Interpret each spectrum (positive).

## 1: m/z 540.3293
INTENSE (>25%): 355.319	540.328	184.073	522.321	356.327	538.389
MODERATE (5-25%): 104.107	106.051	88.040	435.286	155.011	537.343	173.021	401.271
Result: Ion formula C25H51NO9P+; adduct and structure open. Retention time: 9.0 min.

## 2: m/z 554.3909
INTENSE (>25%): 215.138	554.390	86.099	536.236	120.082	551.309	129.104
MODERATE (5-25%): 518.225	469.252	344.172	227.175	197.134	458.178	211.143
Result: Best ion formula, uncertain: C28H52N5O6+. Retention time: 4.0 min.

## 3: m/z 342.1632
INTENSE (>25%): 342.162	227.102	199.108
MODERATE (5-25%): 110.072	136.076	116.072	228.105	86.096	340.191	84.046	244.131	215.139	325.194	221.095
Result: Small ions: 136.076 C8H10NO+, 86.096 C5H12N+. Possible markers: 136.076 (tyrosine immonium). No confident formula. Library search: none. Retention time: 1.6 min.

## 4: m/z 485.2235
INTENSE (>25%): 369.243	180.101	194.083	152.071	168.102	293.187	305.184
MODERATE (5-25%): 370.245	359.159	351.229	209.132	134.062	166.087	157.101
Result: Small ions: 166.087 C9H12NO2+, 157.101 C12H13+, 152.071 C8H10NO2+. No confident formula. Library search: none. Retention time: 4.6 min.

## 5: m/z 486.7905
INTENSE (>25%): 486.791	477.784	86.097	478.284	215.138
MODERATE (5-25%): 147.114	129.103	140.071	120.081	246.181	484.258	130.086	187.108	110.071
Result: Small ions: 140.071 C7H10NO2+, 130.086 C6H12NO2+, 129.103 C6H13N2O+, 120.081 C8H10N+, 110.071 C5H8N3+, 86.097 C5H12N+. Possible markers: 120.081 (phenylalanine immonium), 110.071 (histidine immonium), 86.097 (leucine or isoleucine immonium). No confident formula. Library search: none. Retention time: 3.0 min.

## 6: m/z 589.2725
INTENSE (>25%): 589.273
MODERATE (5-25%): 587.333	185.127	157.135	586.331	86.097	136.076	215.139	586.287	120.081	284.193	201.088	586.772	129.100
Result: Small ions: 120.081 C8H10N+, 86.097 C5H12N+. Possible markers: 120.081 (phenylalanine immonium), 86.097 (leucine or isoleucine immonium). No confident formula. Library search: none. Retention time: 2.5 min.

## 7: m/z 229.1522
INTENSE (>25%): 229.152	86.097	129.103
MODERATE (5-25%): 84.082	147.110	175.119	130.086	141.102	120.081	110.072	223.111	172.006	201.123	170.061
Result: Small ions: 86.097 C5H12N+. Possible markers: 86.097 (leucine or isoleucine immonium). No confident formula. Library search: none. Retention time: 1.7 min.

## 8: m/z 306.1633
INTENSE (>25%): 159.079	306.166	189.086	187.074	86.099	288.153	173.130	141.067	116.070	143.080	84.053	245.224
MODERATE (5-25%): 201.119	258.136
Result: Neutral losses: H2O to 288.153. No confident formula. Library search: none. Retention time: 1.0 min.

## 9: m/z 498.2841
INTENSE (>25%): 313.273 [C19H37O3+]	184.073 [C5H15NO4P+]	496.339	498.282 [C22H45NO9P+ (precursor)]
MODERATE (5-25%): 393.239	314.276	480.271 [C22H43NO8P+]	106.050 [C3H8NO3+]	155.011 [C3H8O5P+]	88.040 [C3H6NO2+]	326.270 [C19H36NO3+]	173.022	185.075	394.244
Result: Tentatively the lipid LPS 16:0 (C22H44NO9P, [M+H]+). Estimated probability 0.68. Retention time: 7.5 min.

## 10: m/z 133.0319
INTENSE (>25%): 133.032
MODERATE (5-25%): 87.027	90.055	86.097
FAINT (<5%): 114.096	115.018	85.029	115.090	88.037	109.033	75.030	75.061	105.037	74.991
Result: Neutral losses: CH2O2 to 87.027, CH4S to 85.029. Small ions: 85.029 C4H5O2+. No confident formula. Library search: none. Retention time: 0.4 min.

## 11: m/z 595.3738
INTENSE (>25%): 180.101	542.338 [C31H46N2O6+•]	337.250 [C19H33N2O3+]	205.096	577.365 [C35H49N2O5+]	159.089	559.351	541.339 [C32H47NO6+•]	303.171 [C17H23N2O3+]	188.070 [C11H10NO2+]	593.333	338.255
MODERATE (5-25%): 197.132 [C15H17+]	201.163 [C15H21+]
Result: Likely Trp-CA, CC(CCC(=O)NC(Cc1c[nH]c2ccccc12)C(=O)O)C1CCC2C3C(O)CC4CC(O)CCC4(C)C3CC(O)C12C or a close isomer (C35H50N2O6, [M+H]+). Estimated probability 0.83. Retention time: 6.1 min.
Candidates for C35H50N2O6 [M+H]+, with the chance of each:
  Trp-CA, CC(CCC(=O)NC(Cc1c[nH]c2ccccc12)C(=O)O)C1CCC2C3C(O)CC4CC(O)CCC4(C)C3CC(O)C12C 18%
  CC(CCC(=O)n1cc(CC(N)C(=O)O)c2ccccc21)C1CCC2C3C(O)CC4CC(O)CCC4(C)C3CC(O)C12C 3%
  other 79%

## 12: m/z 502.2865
INTENSE (>25%): 502.285 [C26H40N5O3S+ (precursor)]
MODERATE (5-25%): 274.191 [C16H24N3O+]	371.246	229.099 [C8H15N5OS+•]	201.105	342.184	144.083 [C7H14NS+]	161.108 [C10H13N2+]	183.150 [C10H19N2O+]	211.144 [C11H19N2O2+]	86.097 [C5H12N+]
FAINT (<5%): 499.270	499.293	464.281
Result: Best ion formula, uncertain: C26H40N5O3S+. A better scan would help confirm this. Estimated probability 0.66. Retention time: 4.4 min.
Candidates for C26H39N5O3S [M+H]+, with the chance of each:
  CCC(C)C(NC(=O)C1CCCN1C(=O)C(N)CCSC)C(=O)NCCc1c[nH]c2ccccc12 (in silico) 8%
  CSCCC(N)C(=O)N1CCCC1C(=O)NC(CC(C)C)C(=O)NCCc1c[nH]c2ccccc12 (in silico) 4%
  other 88%

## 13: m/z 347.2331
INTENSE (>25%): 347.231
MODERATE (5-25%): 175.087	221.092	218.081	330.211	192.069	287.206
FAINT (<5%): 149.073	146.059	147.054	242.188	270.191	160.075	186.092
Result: Ranked ion formulas (unconfirmed): C20H31N2O3+ 0.13. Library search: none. Retention time: 5.8 min.

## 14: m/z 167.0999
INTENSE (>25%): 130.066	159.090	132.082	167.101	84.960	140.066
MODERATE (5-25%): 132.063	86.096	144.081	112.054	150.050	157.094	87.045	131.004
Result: Neutral losses: H2O + NH3 to 132.063. No confident formula. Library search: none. Retention time: 1.0 min.

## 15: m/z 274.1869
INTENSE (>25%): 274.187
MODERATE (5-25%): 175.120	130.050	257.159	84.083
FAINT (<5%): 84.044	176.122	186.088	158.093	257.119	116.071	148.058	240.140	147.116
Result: Small ions: 158.093 C6H12N3O2+. No confident formula. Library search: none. Retention time: 0.3 min.

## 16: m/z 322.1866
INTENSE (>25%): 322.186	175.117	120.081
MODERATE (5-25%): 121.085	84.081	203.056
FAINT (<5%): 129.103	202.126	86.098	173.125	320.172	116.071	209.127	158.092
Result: Small ions: 129.103 C6H13N2O+, 120.081 C8H10N+, 116.071 C5H10NO2+, 84.081 C5H10N+. Possible markers: 120.081 (phenylalanine immonium), 84.081 (lysine or pipecolate immonium). No confident formula. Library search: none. Retention time: 0.8 min.

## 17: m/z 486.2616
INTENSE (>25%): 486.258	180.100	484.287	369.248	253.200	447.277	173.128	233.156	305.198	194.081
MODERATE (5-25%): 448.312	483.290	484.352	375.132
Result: No confident formula. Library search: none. Retention time: 4.7 min.

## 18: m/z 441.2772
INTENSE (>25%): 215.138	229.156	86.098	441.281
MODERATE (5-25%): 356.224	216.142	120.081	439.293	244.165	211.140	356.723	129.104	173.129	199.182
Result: Small ions: 173.129 C8H17N2O2+, 120.081 C8H10N+. No confident formula. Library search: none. Retention time: 2.9 min.

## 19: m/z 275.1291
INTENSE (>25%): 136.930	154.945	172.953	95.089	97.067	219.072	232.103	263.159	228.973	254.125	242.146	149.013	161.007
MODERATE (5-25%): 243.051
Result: No confident formula. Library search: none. Retention time: 8.3 min.

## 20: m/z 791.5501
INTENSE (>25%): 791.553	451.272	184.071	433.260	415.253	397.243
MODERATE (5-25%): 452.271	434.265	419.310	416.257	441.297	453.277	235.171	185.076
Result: No confident formula. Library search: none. Retention time: 8.2 min.

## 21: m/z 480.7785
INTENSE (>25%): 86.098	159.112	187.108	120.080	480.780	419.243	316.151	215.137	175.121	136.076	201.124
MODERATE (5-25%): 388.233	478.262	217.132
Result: Small ions: 136.076 C8H10NO+. Possible markers: 136.076 (tyrosine immonium). No confident formula. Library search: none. Retention time: 3.4 min.

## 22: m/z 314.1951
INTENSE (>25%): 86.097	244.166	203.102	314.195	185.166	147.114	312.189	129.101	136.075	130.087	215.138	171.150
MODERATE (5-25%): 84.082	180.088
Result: Small ions: 171.150 C9H19N2O+, 130.087 C6H12NO2+, 86.097 C5H12N+. Possible markers: 86.097 (leucine or isoleucine immonium). No confident formula. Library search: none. Retention time: 1.9 min.

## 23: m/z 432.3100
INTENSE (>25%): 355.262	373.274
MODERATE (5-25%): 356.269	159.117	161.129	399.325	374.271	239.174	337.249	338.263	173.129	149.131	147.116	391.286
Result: Ion formula C26H42NO4+; adduct and structure open. Retention time: 5.0 min.

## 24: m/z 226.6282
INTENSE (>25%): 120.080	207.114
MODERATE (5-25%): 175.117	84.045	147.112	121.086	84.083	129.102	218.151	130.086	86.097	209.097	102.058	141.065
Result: No confident formula. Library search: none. Retention time: 1.6 min.

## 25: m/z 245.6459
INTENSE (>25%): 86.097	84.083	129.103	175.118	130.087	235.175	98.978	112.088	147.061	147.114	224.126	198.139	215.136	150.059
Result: No confident formula. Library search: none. Retention time: 0.9 min.

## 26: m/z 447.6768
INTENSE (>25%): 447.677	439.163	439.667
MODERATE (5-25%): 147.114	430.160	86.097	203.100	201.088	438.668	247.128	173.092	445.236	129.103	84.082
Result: Small ions: 173.092 C7H13N2O3+, 147.114 C6H15N2O2+, 129.103 C6H13N2O+, 86.097 C5H12N+. Possible markers: 86.097 (leucine or isoleucine immonium). No confident formula. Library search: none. Retention time: 1.8 min.

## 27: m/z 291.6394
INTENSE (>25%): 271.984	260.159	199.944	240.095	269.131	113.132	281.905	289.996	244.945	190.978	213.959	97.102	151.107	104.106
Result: No confident formula. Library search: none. Retention time: 8.5 min.

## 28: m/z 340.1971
INTENSE (>25%): 110.072 [C5H8N3+]	340.199 [C15H26N5O4+ (precursor)]	209.103 [C9H13N4O2+]
MODERATE (5-25%): 181.117	338.204	328.663	111.072	227.109	223.075	238.085	197.129 [C10H17N2O2+]	258.154	137.114	316.167
Result: Ion C15H26N5O4+, likely [M+H]+ of C15H25N5O4; structure open. Estimated probability 0.79. Retention time: 1.1 min.
Candidates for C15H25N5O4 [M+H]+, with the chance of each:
  CCC(C)C(NC(=O)C(C)NC(=O)C(N)Cc1cnc[nH]1)C(=O)O 15%
  CC(C)CC(N)C(=O)NC(C)C(=O)NC(Cc1cnc[nH]1)C(=O)O 5%
  CC(C)CC(NC(=O)C(C)NC(=O)C(N)Cc1cnc[nH]1)C(=O)O 5%
  CCC(C)C(NC(=O)C(Cc1cnc[nH]1)NC(=O)C(C)N)C(=O)O 4%
  other 71%

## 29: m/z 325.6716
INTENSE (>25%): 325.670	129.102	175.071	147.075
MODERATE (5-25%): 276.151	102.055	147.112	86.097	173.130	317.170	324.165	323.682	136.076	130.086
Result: Small ions: 102.055 C4H8NO2+, 86.097 C5H12N+. Possible markers: 86.097 (leucine or isoleucine immonium). No confident formula. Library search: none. Retention time: 1.6 min.

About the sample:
Organism or sample type: Mus musculus
Acquired on: maXis
Preparation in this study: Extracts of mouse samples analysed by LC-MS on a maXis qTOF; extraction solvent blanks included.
Genotype: wild type
Model: MUP-uPA
Dataset: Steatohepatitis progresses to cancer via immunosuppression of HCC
